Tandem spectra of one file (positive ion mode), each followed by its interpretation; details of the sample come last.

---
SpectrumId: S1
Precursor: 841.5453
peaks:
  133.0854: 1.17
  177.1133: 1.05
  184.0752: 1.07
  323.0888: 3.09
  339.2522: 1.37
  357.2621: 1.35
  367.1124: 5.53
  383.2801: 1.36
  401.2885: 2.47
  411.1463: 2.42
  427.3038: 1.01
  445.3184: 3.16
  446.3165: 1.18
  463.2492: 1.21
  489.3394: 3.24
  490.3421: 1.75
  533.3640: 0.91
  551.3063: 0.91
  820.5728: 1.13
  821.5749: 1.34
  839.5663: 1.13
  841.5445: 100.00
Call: Formula: undetermined. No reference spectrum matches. Observed at 8.7 min.

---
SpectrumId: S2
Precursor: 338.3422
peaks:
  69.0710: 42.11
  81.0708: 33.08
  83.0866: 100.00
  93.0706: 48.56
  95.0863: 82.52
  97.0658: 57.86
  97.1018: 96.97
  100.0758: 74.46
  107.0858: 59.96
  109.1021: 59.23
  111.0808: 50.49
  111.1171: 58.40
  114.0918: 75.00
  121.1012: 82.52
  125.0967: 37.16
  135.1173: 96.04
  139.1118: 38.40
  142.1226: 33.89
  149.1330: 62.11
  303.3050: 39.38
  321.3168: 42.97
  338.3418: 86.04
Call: Ion C22H44NO+, likely [M+H]+ of C22H43NO; structure open. Likely class: Fatty Acyls. Observed at 9.2 min.
Annotated peaks: 69.0710 C5H9+ | 81.0708 C6H9+ | 83.0866 C6H11+ | 93.0706 C7H9+ | 95.0863 C7H11+ | 97.0658 C6H9O+ | 97.1018 C7H13+ | 100.0758 C5H10NO+ | 107.0858 C8H11+ | 109.1021 C8H13+ | 111.0808 C7H11O+ | 111.1171 C8H15+ | 114.0918 C6H12NO+ | 121.1012 C9H13+ | 125.0967 C8H13O+ | 135.1173 C10H15+ | 139.1118 C9H15O+ (loss of C13H29N) | 142.1226 C8H16NO+ (loss of C14H28) | 149.1330 C11H17+ (loss of C11H27NO) | 303.3050 C22H39+ (loss of H2O + NH3) | 321.3168 C22H41O+ (loss of NH3) | 338.3418 C22H44NO+ (precursor)

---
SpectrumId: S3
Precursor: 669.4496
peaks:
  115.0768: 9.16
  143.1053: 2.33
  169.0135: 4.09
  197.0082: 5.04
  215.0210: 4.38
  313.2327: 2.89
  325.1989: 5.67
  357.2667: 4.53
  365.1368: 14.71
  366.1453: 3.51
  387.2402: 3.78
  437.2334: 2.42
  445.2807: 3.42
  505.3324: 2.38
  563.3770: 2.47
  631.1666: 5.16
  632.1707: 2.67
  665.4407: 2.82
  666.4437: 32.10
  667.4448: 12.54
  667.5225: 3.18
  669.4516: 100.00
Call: Composition C35H67NaO8P+; not identified further. Another ion of the same compound would help confirm this. Observed at 9.0 min.

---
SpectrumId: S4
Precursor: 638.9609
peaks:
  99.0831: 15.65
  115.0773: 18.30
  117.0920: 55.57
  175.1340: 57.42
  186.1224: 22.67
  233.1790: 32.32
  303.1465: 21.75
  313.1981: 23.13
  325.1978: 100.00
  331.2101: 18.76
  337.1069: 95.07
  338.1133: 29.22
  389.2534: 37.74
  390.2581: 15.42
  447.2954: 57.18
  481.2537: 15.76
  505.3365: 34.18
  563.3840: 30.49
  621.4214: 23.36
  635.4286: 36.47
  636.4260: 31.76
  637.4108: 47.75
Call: Low-mass fragments fit 115.0773 C6H11O2+. Formula: undetermined. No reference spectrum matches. Observed at 8.6 min.

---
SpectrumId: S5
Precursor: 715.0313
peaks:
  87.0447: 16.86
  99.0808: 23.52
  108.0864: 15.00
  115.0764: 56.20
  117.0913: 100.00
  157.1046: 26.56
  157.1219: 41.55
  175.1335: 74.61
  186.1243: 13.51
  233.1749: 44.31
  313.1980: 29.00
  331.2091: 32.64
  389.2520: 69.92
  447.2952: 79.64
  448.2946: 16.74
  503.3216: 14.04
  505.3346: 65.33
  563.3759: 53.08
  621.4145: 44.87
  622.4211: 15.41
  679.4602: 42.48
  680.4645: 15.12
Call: Low-mass fragments fit 87.0447 C4H7O2+. Formula: undetermined. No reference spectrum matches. Observed at 9.3 min.

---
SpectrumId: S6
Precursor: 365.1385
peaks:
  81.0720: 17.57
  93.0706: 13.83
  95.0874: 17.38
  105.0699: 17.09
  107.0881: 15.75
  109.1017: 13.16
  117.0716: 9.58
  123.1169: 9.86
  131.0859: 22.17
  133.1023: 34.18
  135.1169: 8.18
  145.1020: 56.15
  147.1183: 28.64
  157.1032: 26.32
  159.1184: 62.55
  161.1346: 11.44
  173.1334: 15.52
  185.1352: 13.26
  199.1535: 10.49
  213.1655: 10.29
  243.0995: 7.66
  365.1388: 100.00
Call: Tentative composition C22H21O5+. Observed at 8.8 min.
Annotated peaks: 93.0706 C7H9+ | 95.0874 C7H11+ | 105.0699 C8H9+ | 109.1017 C8H13+ | 117.0716 C9H9+ | 131.0859 C10H11+ | 133.1023 C10H13+ | 135.1169 C10H15+ | 145.1020 C11H13+ | 147.1183 C11H15+ | 157.1032 C12H13+ | 159.1184 C12H15+ | 185.1352 C14H17+ (loss of C8H4O5) | 365.1388 C22H21O5+ (precursor)

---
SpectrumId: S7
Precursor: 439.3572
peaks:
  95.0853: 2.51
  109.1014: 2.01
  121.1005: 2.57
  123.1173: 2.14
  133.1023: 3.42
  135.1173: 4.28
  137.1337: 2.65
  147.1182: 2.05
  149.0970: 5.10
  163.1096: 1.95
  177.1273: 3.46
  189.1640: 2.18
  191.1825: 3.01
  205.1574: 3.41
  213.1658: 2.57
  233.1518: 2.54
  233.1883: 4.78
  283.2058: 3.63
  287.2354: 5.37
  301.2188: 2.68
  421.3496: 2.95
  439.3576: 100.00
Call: Ion C30H47O2+, likely [M+H]+ of C30H46O2; structure open. Observed at 9.1 min.
Candidates for C30H46O2 [M+H]+, with the chance of each: Olean-12-ene-3,11-dione, CC1(C)CCC2(C)CCC3(C)C(=CC(=O)C4C5(C)CCC(=O)C(C)(C)C5CCC43C)C2C1, p=7% | CC1CCC2(C)CCC3(C)C(=CC(=O)C4C5(C)CCC(=O)C(C)(C)C5CCC43C)C2C1C, p=3% | not listed, p=90%
Annotated peaks: 95.0853 C7H11+ | 109.1014 C8H13+ | 121.1005 C9H13+ | 123.1173 C9H15+ | 133.1023 C10H13+ | 135.1173 C10H15+ | 137.1337 C10H17+ | 147.1182 C11H15+ | 149.0970 C10H13O+ | 177.1273 C12H17O+ | 189.1640 C14H21+ | 213.1658 C16H21+ | 283.2058 C20H27O+ (loss of C10H20O) | 301.2188 C20H29O2+ (loss of C10H18) | 421.3496 C30H45O+ (loss of H2O) | 439.3576 C30H47O2+ (precursor)

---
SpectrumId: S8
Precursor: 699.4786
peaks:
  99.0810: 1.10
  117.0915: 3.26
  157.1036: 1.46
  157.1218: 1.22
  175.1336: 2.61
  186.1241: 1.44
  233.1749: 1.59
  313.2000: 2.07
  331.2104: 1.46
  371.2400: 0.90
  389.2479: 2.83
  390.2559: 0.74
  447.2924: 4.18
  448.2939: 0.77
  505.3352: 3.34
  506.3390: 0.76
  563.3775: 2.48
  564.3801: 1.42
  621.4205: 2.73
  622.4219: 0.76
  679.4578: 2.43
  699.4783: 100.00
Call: A weak lead: PC 30:4, C38H68NO8P, [M+H]+. What was isolated is the M+1 isotope of that ion. Observed at 9.0 min.

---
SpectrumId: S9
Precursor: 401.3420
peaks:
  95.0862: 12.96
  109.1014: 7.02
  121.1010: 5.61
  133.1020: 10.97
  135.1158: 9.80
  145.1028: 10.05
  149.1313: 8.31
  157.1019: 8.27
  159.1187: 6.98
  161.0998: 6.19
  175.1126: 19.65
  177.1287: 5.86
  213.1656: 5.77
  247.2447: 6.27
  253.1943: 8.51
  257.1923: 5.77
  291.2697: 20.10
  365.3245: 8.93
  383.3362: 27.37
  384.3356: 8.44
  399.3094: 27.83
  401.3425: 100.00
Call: Composition C27H45O2+; not identified further. Likely class: Steroids and steroid derivatives. Observed at 9.0 min.
Candidates for C27H44O2 [M+H]+, with the chance of each: 7-Oxocholesterol, CC(C)CCCC(C)C1CCC2C3C(=O)C=C4CC(O)CCC4(C)C3CCC12C, p=26% | alfacalcidol, C=C1C(=CC=C2CCCC3(C)C2CCC3C(C)CCCC(C)C)CC(O)CC1O, p=12% | cholesta-5,7-dien-3beta,25-diol, CC(CCCC(C)(C)O)C1CCC2C3=CC=C4CC(O)CCC4(C)C3CCC21C, p=4% | not listed, p=58%
Annotated peaks: 95.0862 C7H11+ | 109.1014 C8H13+ | 121.1010 C9H13+ | 133.1020 C10H13+ | 145.1028 C11H13+ | 157.1019 C12H13+ | 159.1187 C12H15+ | 175.1126 C12H15O+ | 177.1287 C12H17O+ | 213.1656 C16H21+ (loss of C11H24O2) | 247.2447 C18H31+ (loss of C9H14O2) | 257.1923 C18H25O+ (loss of C9H20O) | 291.2697 C20H35O+ (loss of C7H10O) | 365.3245 C27H41+ (loss of 2 H2O) | 383.3362 C27H43O+ (loss of H2O) | 401.3425 C27H45O2+ (precursor)

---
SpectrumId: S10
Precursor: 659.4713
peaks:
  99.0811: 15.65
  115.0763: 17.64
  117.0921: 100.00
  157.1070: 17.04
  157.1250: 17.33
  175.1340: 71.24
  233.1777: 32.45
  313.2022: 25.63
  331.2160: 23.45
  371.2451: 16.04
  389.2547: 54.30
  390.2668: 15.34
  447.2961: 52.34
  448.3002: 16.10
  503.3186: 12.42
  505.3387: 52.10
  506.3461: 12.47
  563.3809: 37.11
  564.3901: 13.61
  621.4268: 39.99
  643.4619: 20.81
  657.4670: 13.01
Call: Tentative composition C34H68NaO10+. Another ion of the same compound would help confirm this. Observed at 8.8 min.
Annotated peaks: 99.0811 C6H11O+ | 115.0763 C6H11O2+ | 117.0921 C6H13O2+ | 175.1340 C9H19O3+ | 233.1777 C12H25O4+ | 331.2160 C17H31O6+ | 371.2451 C18H36NaO6+ | 503.3186 C24H48NaO9+ (loss of C10H20O)

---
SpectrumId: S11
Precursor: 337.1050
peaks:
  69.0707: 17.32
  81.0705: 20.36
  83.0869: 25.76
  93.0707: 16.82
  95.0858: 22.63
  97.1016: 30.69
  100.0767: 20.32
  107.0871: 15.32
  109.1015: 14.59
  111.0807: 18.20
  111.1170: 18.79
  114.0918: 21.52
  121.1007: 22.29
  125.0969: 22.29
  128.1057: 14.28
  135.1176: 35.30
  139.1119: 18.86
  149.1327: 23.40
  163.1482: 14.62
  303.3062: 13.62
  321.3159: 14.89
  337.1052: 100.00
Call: Low-mass fragments fit 111.1170 C8H15+, 107.0871 C8H11+, 97.1016 C7H13+, 93.0707 C7H9+, 83.0869 C6H11+, 81.0705 C6H9+, 69.0707 C5H9+. Formula candidates: C16H21N2O2S2+, score 0.16; C15H17N2O7+, score 0.11. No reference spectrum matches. Observed at 9.2 min.

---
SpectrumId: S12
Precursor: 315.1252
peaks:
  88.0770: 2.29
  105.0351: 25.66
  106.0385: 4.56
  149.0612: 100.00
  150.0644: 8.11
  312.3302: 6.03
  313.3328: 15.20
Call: Likely Diethylene glycol dibenzoate, O=C(OCCOCCOC(=O)c1ccccc1)c1ccccc1 or a close isomer (C18H18O5, [M+H]+). Observed at 8.9 min.
Candidates for C18H18O5 [M+H]+, with the chance of each: Diethylene glycol dibenzoate, O=C(OCCOCCOC(=O)c1ccccc1)c1ccccc1, p=44% | not listed, p=56%
Annotated peaks: 105.0351 C7H5O+ | 149.0612 C9H9O2+ (loss of C9H10O3)

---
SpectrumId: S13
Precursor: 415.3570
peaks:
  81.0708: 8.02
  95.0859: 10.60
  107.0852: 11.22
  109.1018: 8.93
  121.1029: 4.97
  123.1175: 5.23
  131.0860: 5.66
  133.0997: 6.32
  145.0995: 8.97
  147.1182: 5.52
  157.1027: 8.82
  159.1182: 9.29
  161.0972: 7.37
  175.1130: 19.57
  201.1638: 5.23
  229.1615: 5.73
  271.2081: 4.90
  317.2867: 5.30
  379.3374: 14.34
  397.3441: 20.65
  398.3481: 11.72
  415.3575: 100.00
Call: Ion C28H47O2+, likely [M+H]+ of C28H46O2; structure open. Likely class: Steroids and steroid derivatives. Observed at 9.2 min.
Candidates for C28H46O2 [M+H]+, with the chance of each: 7-Ketocampesterol, CC(C)C(C)CCC(C)C1CCC2C3C(=O)C=C4CC(O)CCC4(C)C3CCC12C, p=18% | CC(C)C(C)CCC(C)C1CCC2C3C(C=O)=C4CC(O)CCC4(C)C3CCC12C, p=16% | CCC(CCCC1CCC2C3C(=O)C=C4CC(O)CCC4(C)C3CCC12C)C(C)C, p=9% | CC(CCCC(C)(C)C)C1CCC2C3C(=O)C=C4CC(O)CCC4(C)C3CCC12C, p=8% | not listed, p=49%
Annotated peaks: 81.0708 C6H9+ | 95.0859 C7H11+ | 107.0852 C8H11+ | 109.1018 C8H13+ | 121.1029 C9H13+ | 123.1175 C9H15+ | 131.0860 C10H11+ | 147.1182 C11H15+ | 157.1027 C12H13+ | 159.1182 C12H15+ | 161.0972 C11H13O+ | 175.1130 C12H15O+ | 201.1638 C15H21+ | 229.1615 C16H21O+ (loss of C12H26O) | 271.2081 C19H27O+ (loss of C9H20O) | 317.2867 C22H37O+ (loss of C6H10O) | 379.3374 C28H43+ (loss of 2 H2O) | 415.3575 C28H47O2+ (precursor)

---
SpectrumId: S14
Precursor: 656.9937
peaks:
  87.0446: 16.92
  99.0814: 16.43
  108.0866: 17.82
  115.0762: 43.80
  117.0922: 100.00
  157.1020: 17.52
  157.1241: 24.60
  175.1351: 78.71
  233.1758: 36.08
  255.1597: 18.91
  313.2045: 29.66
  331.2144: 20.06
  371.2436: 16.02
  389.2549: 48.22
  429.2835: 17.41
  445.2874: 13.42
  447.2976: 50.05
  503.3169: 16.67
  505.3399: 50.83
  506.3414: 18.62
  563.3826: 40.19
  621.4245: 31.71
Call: Low-mass fragments fit 87.0446 C4H7O2+. Formula: undetermined. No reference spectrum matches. Observed at 8.8 min.

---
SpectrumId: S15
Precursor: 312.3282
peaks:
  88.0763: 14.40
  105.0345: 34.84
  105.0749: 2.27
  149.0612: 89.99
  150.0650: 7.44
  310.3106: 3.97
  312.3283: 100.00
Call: Composition C20H42NO+; not identified further. This scan alone may not settle the call. Observed at 8.9 min.

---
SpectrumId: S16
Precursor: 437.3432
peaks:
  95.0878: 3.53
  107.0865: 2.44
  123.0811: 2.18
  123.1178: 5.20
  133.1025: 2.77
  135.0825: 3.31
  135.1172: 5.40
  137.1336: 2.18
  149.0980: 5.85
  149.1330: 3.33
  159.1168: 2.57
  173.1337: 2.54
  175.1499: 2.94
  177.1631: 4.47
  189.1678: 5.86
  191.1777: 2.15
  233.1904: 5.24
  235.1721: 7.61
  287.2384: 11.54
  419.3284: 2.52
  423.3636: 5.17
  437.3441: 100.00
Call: Composition C30H45O2+; not identified further. Likely class: Prenol lipids. This scan alone may not settle the call. Observed at 8.9 min.
Candidates for C30H44O2 [M+H]+, with the chance of each: CC1CCC2(C)CCC3(C)C(=CC(=O)C4C5(C)C=CC(=O)C(C)(C)C5CCC43C)C2C1C (in silico), p=5% | CC1(C)CCC2(C)CCC3(C)C(=CC(=O)C4C5(C)C=CC(=O)C(C)(C)C5CCC43C)C2C1 (in silico), p=5% | not listed, p=90%
Annotated peaks: 107.0865 C8H11+ | 123.0811 C8H11O+ | 123.1178 C9H15+ | 133.1025 C10H13+ | 135.0825 C9H11O+ | 135.1172 C10H15+ | 137.1336 C10H17+ | 149.0980 C10H13O+ | 149.1330 C11H17+ | 159.1168 C12H15+ | 173.1337 C13H17+ | 175.1499 C13H19+ | 177.1631 C13H21+ | 233.1904 C16H25O+ | 235.1721 C15H23O2+ | 287.2384 C20H31O+ (loss of C10H14O) | 437.3441 C30H45O2+ (precursor)

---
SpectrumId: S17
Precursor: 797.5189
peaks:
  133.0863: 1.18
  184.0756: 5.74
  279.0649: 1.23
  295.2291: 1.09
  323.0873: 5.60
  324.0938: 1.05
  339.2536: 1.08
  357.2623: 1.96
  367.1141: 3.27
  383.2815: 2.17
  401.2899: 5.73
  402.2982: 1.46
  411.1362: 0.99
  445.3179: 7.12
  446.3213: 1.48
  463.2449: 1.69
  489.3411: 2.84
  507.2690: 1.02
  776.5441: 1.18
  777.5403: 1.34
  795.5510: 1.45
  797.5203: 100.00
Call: Formula: undetermined. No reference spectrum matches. Observed at 8.7 min.

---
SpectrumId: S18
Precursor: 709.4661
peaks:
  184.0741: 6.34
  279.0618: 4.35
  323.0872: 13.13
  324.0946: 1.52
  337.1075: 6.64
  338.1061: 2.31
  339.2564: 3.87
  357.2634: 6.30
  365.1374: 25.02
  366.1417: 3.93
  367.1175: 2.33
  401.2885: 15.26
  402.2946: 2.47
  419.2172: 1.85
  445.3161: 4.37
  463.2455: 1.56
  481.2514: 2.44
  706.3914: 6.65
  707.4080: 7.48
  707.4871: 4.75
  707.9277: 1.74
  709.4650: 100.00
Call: Tentative composition C37H71KN2O6P+. Another ion of the same compound would help confirm this. Observed at 8.7 min.

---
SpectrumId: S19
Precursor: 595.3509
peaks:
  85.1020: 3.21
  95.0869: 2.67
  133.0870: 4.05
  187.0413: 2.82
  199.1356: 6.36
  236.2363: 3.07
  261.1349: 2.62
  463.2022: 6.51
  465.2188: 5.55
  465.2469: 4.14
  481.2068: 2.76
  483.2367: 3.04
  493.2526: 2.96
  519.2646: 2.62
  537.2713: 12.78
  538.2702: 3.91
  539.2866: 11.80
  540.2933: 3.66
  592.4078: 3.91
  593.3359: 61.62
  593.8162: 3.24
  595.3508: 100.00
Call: Precursor loses C4H8 to 539.2866. Low-mass fragments fit 85.1020 C6H13+. Formula: undetermined. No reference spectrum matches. Observed at 8.9 min.

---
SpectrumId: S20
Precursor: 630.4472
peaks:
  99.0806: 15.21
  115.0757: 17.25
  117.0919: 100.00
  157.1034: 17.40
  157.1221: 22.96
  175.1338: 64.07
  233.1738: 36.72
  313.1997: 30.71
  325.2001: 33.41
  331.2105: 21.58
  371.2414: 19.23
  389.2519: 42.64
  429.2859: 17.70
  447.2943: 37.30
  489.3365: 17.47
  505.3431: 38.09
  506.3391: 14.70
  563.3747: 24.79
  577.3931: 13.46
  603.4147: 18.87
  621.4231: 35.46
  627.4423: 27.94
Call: Tentative composition C36H62NaO7+. What was isolated is the M+1 isotope of that ion. Observed at 8.6 min.

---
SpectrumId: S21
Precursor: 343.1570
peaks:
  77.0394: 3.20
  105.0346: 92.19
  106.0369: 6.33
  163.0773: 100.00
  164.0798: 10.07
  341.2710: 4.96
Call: [M+H]+ of C20H22O5; best candidate, uncertain: Di(propylene glycol) dibenzoate, CC(COCC(C)OC(=O)c1ccccc1)OC(=O)c1ccccc1. Observed at 8.9 min.
Candidates for C20H22O5 [M+H]+, with the chance of each: Di(propylene glycol) dibenzoate, CC(COCC(C)OC(=O)c1ccccc1)OC(=O)c1ccccc1, p=61% | 2-(2-benzoyloxypropoxy)propyl benzoate, CC(COC(=O)c1ccccc1)OCC(C)OC(=O)c1ccccc1, p=11% | 3-(3-benzoyloxypropoxy)propyl benzoate, O=C(OCCCOCCCOC(=O)c1ccccc1)c1ccccc1, p=10% | 2-(1-benzoyloxypropan-2-yloxy)propyl benzoate, CC(COC(=O)c1ccccc1)OC(C)COC(=O)c1ccccc1, p=9% | not listed, p=9%
Annotated peaks: 105.0346 C7H5O+ | 163.0773 C10H11O2+ (loss of C10H12O3)

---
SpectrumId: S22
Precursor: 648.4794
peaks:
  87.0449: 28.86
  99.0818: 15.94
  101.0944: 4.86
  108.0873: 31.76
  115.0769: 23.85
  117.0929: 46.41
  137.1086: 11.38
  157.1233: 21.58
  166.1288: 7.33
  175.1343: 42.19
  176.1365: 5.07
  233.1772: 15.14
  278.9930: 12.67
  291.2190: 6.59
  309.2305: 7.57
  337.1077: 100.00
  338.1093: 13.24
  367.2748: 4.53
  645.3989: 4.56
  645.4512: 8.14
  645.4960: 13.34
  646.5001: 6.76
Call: Low-mass fragments fit 137.1086 C8H13N2+, 117.0929 C6H13O2+, 87.0449 C4H7O2+. Formula: undetermined. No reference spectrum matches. Observed at 8.8 min.

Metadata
Organism or sample type: Homo sapiens
Acquired on: maXis
Preparation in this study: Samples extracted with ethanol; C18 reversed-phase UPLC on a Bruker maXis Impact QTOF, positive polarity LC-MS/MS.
Material: feces
Method: C18 RP-UPLC maXis Impact positive mode
Clinical group: healthy late preterm infant
